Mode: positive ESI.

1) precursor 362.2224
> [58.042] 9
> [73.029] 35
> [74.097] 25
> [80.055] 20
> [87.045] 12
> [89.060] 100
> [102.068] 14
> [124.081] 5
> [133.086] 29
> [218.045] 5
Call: Fragments with one fitting formula: 133.086 C6H13O3+, 89.060 C4H9O2+, 87.045 C4H7O2+, 74.097 C4H12N+, 73.029 C3H5O2+. Retention 4.3 min.

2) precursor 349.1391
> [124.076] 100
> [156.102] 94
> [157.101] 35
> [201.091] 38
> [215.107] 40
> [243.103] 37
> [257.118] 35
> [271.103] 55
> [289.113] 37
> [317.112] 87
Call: Probably not a sample metabolite as such: calcium adduct ion, CaC17H27NO2S+. (p = 0.50). Retention 4.3 min.

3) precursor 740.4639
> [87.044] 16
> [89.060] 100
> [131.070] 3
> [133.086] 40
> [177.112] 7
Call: Likely HO-PEG16-OH, OCCOCCOCCOCCOCCOCCOCCOCCOCCOCCOCCOCCOCCOCCOCCOCCO (C32H66O17, [M+NH4]+). Likely class: Organooxygen compounds. (p = 0.84). Retention 4.3 min.
Chance of each structure for C32H66O17 [M+NH4]+: 84% HO-PEG16-OH, OCCOCCOCCOCCOCCOCCOCCOCCOCCOCCOCCOCCOCCOCCOCCOCCO; 16% not listed
Peak formulas, by exact mass: 87.044 = C4H7O2+; 89.060 = C4H9O2+ (piece *CCOCCO); 133.086 = C6H13O3+ (piece *CCOCCOCCO); 177.112 = C8H17O4+ (piece *CCOCCOCCOCCO)

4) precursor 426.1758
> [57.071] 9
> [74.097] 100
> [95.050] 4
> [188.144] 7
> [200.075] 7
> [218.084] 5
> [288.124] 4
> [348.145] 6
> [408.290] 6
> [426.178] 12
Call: Ion formula probably C20H28NO9+. Another ion of the same compound would help confirm this. (p = 0.56). Retention 4.3 min.
Peak formulas, by exact mass: 57.071 = C4H9+; 74.097 = C4H12N+; 95.050 = C6H7O+; 188.144 = C13H18N+; 288.124 = C16H18NO4+; 348.145 = C18H22NO6+ (C2H6O3 lost); 426.178 = C20H28NO9+ precursor

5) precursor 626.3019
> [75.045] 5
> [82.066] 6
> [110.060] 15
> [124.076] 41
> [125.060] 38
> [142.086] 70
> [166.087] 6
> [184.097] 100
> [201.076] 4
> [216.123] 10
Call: Tentative formulas, best first: C27H48NO15+ (94% of fragment height). Assuming C27H48NO15+: main product ions: 216.123 C10H18NO4+, 184.097 C9H14NO3+, 166.087 C9H12NO2+, 125.060 C7H9O2+, 75.045 C3H7O2+. Retention 4.3 min.

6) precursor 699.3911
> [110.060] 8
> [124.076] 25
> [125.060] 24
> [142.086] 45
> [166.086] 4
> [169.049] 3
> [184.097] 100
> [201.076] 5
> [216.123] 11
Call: Tentative formulas, best first: C41H52FN4O5+ (92% of fragment height); C31H59N2O15+ (86% of fragment height). Top candidate: [M+H]+ of C41H51FN4O5. Assuming C41H52FN4O5+: assigned ions: 216.123 C10H18NO4+, 201.076 C9H13O5+, 184.097 C9H14NO3+, 142.086 C7H12NO2+, 125.060 C7H9O2+, 124.076 C7H10NO+. Retention 4.4 min.

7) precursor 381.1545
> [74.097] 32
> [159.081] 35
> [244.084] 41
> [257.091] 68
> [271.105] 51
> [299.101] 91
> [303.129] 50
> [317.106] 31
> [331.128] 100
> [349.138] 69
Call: Not annotated. Retention 4.4 min.

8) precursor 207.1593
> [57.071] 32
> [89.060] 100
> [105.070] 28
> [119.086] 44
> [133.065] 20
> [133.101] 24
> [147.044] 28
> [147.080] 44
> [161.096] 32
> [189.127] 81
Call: Likely Triethylene glycol monobutyl ether, CCCCOCCOCCOCCO or a close isomer (C10H22O4, [M+H]+). Retention 4.4 min.

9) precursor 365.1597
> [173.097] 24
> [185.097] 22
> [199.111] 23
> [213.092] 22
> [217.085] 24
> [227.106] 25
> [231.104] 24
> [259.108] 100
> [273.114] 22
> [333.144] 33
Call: C19H25O7+; most likely C19H24O7 as [M+H]+. No structure assigned. (p = 0.94). Retention 4.4 min.
Peak formulas, by exact mass: 173.097 = C12H13O+; 185.097 = C13H13O+; 199.111 = C14H15O+; 213.092 = C14H13O2+; 227.106 = C15H15O2+

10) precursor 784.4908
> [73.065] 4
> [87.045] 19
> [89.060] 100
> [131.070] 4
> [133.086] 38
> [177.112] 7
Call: Likely HO-PEG17-OH, OCCOCCOCCOCCOCCOCCOCCOCCOCCOCCOCCOCCOCCOCCOCCOCCOCCO (C34H70O18, [M+NH4]+). Likely class: Organooxygen compounds. (p = 0.87). Retention 4.4 min.
Chance of each structure for C34H70O18 [M+NH4]+: 87% HO-PEG17-OH, OCCOCCOCCOCCOCCOCCOCCOCCOCCOCCOCCOCCOCCOCCOCCOCCOCCO; 13% not listed
Peak formulas, by exact mass: 87.045 = C4H7O2+; 89.060 = C4H9O2+ (piece *CCOCCO); 133.086 = C6H13O3+ (piece *CCOCCOCCO); 177.112 = C8H17O4+ (piece *CCOCCOCCOCCO)

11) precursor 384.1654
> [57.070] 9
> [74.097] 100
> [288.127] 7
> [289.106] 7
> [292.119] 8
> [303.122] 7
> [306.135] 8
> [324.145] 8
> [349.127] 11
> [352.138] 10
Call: Ion formula probably C18H26NO8+. (p = 0.80). Retention 4.5 min.
Peak formulas, by exact mass: 57.070 = C4H9+; 74.097 = C4H12N+; 292.119 = C15H18NO5+ (C3H8O3 lost); 324.145 = C16H22NO6+ (C2H4O2 lost)

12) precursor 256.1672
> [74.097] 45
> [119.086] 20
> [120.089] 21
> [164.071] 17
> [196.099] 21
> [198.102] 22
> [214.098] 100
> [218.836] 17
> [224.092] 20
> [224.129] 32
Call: Fragments with one fitting formula: 119.086 C9H11+, 74.097 C4H12N+. Retention 4.5 min.

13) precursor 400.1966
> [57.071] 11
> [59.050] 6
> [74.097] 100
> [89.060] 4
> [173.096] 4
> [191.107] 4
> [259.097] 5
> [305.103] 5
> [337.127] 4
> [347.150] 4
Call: Composition C19H30NO8+; not identified further. This scan alone may not settle the call. (p = 0.94). Retention 4.5 min.
Peak formulas, by exact mass: 57.071 = C4H9+; 59.050 = C3H7O+; 305.103 = C16H17O6+ (C3H13NO2 lost)

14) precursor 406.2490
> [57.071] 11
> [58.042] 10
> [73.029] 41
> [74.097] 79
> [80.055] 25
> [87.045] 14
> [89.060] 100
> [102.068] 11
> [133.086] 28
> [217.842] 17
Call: Fragments with one fitting formula: 133.086 C6H13O3+, 89.060 C4H9O2+, 73.029 C3H5O2+. Retention 4.6 min.

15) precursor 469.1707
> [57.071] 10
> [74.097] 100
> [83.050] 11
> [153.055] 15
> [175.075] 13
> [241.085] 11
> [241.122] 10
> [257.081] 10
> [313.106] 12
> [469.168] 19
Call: Fragments with one fitting formula: 153.055 C8H9O3+, 83.050 C5H7O+, 74.097 C4H12N+. Retention 4.6 min.

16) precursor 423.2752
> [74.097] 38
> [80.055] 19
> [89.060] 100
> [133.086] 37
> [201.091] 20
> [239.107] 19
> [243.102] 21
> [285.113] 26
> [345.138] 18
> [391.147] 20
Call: Fragments with one fitting formula: 133.086 C6H13O3+, 89.060 C4H9O2+, 74.097 C4H12N+. Retention 4.6 min.

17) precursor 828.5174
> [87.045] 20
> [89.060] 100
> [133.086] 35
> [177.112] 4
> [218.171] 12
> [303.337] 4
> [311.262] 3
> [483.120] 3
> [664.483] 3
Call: [M+NH4]+ of C36H74O19; best candidate, uncertain: OCCOCCOCCOCCOCCOCCOCCOCCOCCOCCOCCOCCOCCOCCOCCOCCOCCOCCO. Likely class: Organooxygen compounds. (p = 0.68). Retention 4.6 min.
Chance of each structure for C36H74O19 [M+NH4]+: 68% OCCOCCOCCOCCOCCOCCOCCOCCOCCOCCOCCOCCOCCOCCOCCOCCOCCOCCO; 32% not listed
Peak formulas, by exact mass: 87.045 = C4H7O2+; 89.060 = C4H9O2+; 133.086 = C6H13O3+; 177.112 = C8H17O4+

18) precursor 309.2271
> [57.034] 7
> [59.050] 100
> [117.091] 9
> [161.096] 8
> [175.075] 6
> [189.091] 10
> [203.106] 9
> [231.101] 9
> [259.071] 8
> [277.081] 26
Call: C15H33O6+; most likely C15H32O6 as [M+H]+. No structure assigned. (p = 0.81). Retention 4.6 min.
Chance of each structure for C15H32O6 [M+H]+: 30% PPG (5), CC(O)COC(C)COC(C)COC(C)COC(C)CO; 5% CC(O)COC(C)COCC(C)OCC(C)OCC(C)O; 65% not listed
Peak formulas, by exact mass: 57.034 = C3H5O+; 59.050 = C3H7O+; 117.091 = C6H13O2+; 161.096 = C11H13O+

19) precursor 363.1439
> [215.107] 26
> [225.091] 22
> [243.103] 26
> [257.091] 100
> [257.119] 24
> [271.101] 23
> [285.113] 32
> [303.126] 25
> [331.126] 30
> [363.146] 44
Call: C19H23O7+; most likely C19H22O7 as [M+H]+. No structure assigned. (p = 0.92). Retention 4.7 min.
Chance of each structure for C19H22O7 [M+H]+: 13% Nagilactone C, CC(C)c1oc(=O)cc2c1C(O)C1OC(=O)C3(C)C(O)C4OC4C2(C)C13; 87% not listed
Peak formulas, by exact mass: 215.107 = C14H15O2+; 225.091 = C15H13O2+; 243.103 = C15H15O3+; 285.113 = C17H17O4+ (C2H6O3 lost); 363.146 = C19H23O7+ precursor

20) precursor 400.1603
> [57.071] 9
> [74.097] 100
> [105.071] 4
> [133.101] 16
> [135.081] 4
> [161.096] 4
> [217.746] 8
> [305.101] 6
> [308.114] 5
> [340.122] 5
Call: Ion formula probably C18H26NO9+. (p = 0.57). Retention 4.7 min.
Peak formulas, by exact mass: 57.071 = C4H9+; 74.097 = C4H12N+; 105.071 = C8H9+; 133.101 = C10H13+; 135.081 = C9H11O+

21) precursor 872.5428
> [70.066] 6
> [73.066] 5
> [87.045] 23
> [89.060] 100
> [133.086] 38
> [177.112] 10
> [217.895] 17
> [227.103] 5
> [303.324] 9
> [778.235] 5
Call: Likely OCCOCCOCCOCCOCCOCCOCCOCCOCCOCCOCCOCCOCCOCCOCCOCCOCCOCCOCCO (C38H78O20, [M+NH4]+). Likely class: Organooxygen compounds. (p = 0.71). Retention 4.7 min.
Chance of each structure for C38H78O20 [M+NH4]+: 71% OCCOCCOCCOCCOCCOCCOCCOCCOCCOCCOCCOCCOCCOCCOCCOCCOCCOCCOCCO; 29% not listed
Peak formulas, by exact mass: 73.066 = C4H9O+; 87.045 = C4H7O2+; 89.060 = C4H9O2+ (piece *CCOCCO); 133.086 = C6H13O3+ (piece *CCOCCOCCO); 177.112 = C8H17O4+ (piece *CCOCCOCCOCCO)

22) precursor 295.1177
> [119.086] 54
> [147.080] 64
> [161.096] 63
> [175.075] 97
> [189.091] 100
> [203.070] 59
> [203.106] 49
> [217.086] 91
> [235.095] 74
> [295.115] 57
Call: C15H19O6+; most likely C15H18O6 as [M+H]+. No structure assigned. (p = 0.84). Retention 4.7 min.
Peak formulas, by exact mass: 119.086 = C9H11+; 147.080 = C10H11O+; 161.096 = C11H13O+; 175.075 = C11H11O2+; 189.091 = C12H13O2+; 203.070 = C12H11O3+ (C3H8O3 lost); 217.086 = C13H13O3+ (C2H6O3 lost); 295.115 = C15H19O6+ precursor

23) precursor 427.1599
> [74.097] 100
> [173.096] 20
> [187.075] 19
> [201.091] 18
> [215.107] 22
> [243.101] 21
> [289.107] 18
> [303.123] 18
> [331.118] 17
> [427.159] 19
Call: Ion formula probably C20H27O10+. (p = 0.57). Retention 4.7 min.
Peak formulas, by exact mass: 173.096 = C12H13O+; 187.075 = C12H11O2+; 201.091 = C13H13O2+; 215.107 = C14H15O2+; 289.107 = C16H17O5+; 303.123 = C17H19O5+; 331.118 = C18H19O6+ (C2H8O4 lost); 427.159 = C20H27O10+ precursor

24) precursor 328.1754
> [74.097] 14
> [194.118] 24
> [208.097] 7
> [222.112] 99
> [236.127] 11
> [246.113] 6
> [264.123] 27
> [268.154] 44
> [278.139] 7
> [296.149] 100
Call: C16H26NO6+; most likely C16H25NO6 as [M+H]+. No structure assigned. (p = 0.87). Retention 4.7 min.
Peak formulas, by exact mass: 74.097 = C4H12N+; 194.118 = C11H16NO2+; 208.097 = C11H14NO3+; 222.112 = C12H16NO3+; 246.113 = C14H16NO3+ (C2H10O3 lost); 264.123 = C14H18NO4+ (C2H8O2 lost); 268.154 = C14H22NO4+ (C2H4O2 lost); 278.139 = C15H20NO4+ (CH6O2 lost); 296.149 = C15H22NO5+ (CH4O lost)

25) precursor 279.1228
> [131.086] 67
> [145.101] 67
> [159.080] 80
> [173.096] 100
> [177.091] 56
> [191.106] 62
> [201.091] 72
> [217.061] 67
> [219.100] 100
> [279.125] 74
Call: Fragments with one fitting formula: 159.080 C11H11O+, 145.101 C11H13+, 131.086 C10H11+. Retention 4.7 min.

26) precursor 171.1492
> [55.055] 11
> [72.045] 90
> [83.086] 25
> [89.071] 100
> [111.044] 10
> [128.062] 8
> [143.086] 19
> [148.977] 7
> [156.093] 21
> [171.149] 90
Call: C9H19N2O+; most likely C9H18N2O as [M+H]+. No structure assigned. (p = 0.88). Retention 4.7 min.
Chance of each structure for C9H18N2O [M+H]+: 24% 3-Cyclohexyl-1,1-dimethylurea, CN(C)C(=O)NC1CCCCC1; 76% not listed
Peak formulas, by exact mass: 55.055 = C4H7+; 72.045 = C3H6NO+ (C6H13N lost); 83.086 = C6H11+ (C3H8N2O lost); 89.071 = C3H9N2O+ (C6H10 lost); 171.149 = C9H19N2O+ precursor

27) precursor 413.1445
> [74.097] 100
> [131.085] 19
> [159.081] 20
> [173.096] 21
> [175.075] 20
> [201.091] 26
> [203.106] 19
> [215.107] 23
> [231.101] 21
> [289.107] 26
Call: Ion formula probably C19H25O10+. (p = 0.78). Retention 4.7 min.
Peak formulas, by exact mass: 131.085 = C10H11+; 159.081 = C11H11O+; 173.096 = C12H13O+; 175.075 = C11H11O2+; 201.091 = C13H13O2+; 215.107 = C14H15O2+; 231.101 = C14H15O3+; 289.107 = C16H17O5+

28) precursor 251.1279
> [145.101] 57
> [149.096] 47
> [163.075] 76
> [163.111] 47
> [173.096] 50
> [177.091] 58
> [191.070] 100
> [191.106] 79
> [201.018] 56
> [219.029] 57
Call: C14H19O4+; most likely C14H18O4 as [M+H]+. No structure assigned. (p = 0.85). Retention 4.8 min.
Peak formulas, by exact mass: 145.101 = C11H13+; 149.096 = C10H13O+; 163.075 = C10H11O2+ (C4H8O2 lost); 163.111 = C11H15O+ (C3H4O3 lost); 173.096 = C12H13O+ (C2H6O3 lost); 177.091 = C11H13O2+ (C3H6O2 lost); 191.070 = C11H11O3+ (C3H8O lost); 191.106 = C12H15O2+ (C2H4O2 lost)

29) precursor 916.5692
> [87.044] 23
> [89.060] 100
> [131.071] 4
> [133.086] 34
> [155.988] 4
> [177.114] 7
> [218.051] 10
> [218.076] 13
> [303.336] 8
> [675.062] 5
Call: Likely OCCOCCOCCOCCOCCOCCOCCOCCOCCOCCOCCOCCOCCOCCOCCOCCOCCOCCOCCOCCO (C40H82O21, [M+NH4]+). Likely class: Organooxygen compounds. (p = 0.75). Retention 4.8 min.
Chance of each structure for C40H82O21 [M+NH4]+: 75% OCCOCCOCCOCCOCCOCCOCCOCCOCCOCCOCCOCCOCCOCCOCCOCCOCCOCCOCCOCCO; 25% not listed
Peak formulas, by exact mass: 87.044 = C4H7O2+; 89.060 = C4H9O2+ (piece *CCOCCO); 131.071 = C6H11O3+; 133.086 = C6H13O3+ (piece *CCOCCOCCO); 218.051 = C4H12NO9+

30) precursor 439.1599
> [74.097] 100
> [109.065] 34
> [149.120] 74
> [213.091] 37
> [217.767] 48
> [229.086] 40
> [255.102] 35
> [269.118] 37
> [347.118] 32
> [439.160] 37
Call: Ion formula probably C21H27O10+. (p = 0.57). Retention 4.8 min.
Peak formulas, by exact mass: 109.065 = C7H9O+; 213.091 = C14H13O2+; 229.086 = C14H13O3+; 255.102 = C16H15O3+; 269.118 = C17H17O3+; 439.160 = C21H27O10+ precursor

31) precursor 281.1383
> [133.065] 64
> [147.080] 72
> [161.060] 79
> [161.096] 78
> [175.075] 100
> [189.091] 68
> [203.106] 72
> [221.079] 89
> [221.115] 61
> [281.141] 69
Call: Fragments with one fitting formula: 161.096 C11H13O+, 147.080 C10H11O+. Retention 4.8 min.

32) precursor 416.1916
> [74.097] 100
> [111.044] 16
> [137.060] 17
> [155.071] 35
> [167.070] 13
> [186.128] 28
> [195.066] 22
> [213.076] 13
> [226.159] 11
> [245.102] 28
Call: Ion formula probably C19H30NO9+. (p = 0.84). Retention 4.8 min.
Peak formulas, by exact mass: 111.044 = C6H7O2+; 137.060 = C8H9O2+; 155.071 = C8H11O3+; 167.070 = C9H11O3+; 186.128 = C13H16N+; 195.066 = C10H11O4+; 213.076 = C10H13O5+; 226.159 = C16H20N+; 245.102 = C11H17O6+

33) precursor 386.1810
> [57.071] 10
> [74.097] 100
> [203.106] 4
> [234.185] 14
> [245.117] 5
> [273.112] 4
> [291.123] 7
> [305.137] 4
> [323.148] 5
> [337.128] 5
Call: Ion formula probably C18H28NO8+. Another ion of the same compound would help confirm this. (p = 0.57). Retention 4.9 min.
Peak formulas, by exact mass: 57.071 = C4H9+; 203.106 = C13H15O2+; 234.185 = C15H24NO+; 245.117 = C15H17O3+; 273.112 = C16H17O4+; 291.123 = C16H19O5+ (C2H9NO3 lost)

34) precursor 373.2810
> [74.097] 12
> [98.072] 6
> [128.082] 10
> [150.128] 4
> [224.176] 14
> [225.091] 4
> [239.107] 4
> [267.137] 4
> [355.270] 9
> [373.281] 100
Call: C18H37N4O4+; most likely C18H36N4O4 as [M+H]+. No structure assigned. This scan alone may not settle the call. (p = 0.73). Retention 4.9 min.
Peak formulas, by exact mass: 74.097 = C4H12N+; 98.072 = C4H8N3+; 128.082 = C5H10N3O+; 150.128 = C10H16N+; 224.176 = C12H22N3O+; 355.270 = C18H35N4O3+ (H2O lost); 373.281 = C18H37N4O4+ precursor

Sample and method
Source given for the study: environmental samples
MS platform: Q Exactive HF
Study design: Non-targeted LC-MS/MS of dissolved organic matter from kelp forest seawater (solid phase extracts) and of algal extracts from two sites. Water was sampled at benthos and mid-water positions along a series of numbered positions.
Preparation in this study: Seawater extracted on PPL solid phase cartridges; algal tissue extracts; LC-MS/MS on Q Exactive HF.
Material: seawater dissolved organic matter
Extract: PPL solid phase extraction
Setting: kelp forest site 1
Water position: Mid_water
Dataset: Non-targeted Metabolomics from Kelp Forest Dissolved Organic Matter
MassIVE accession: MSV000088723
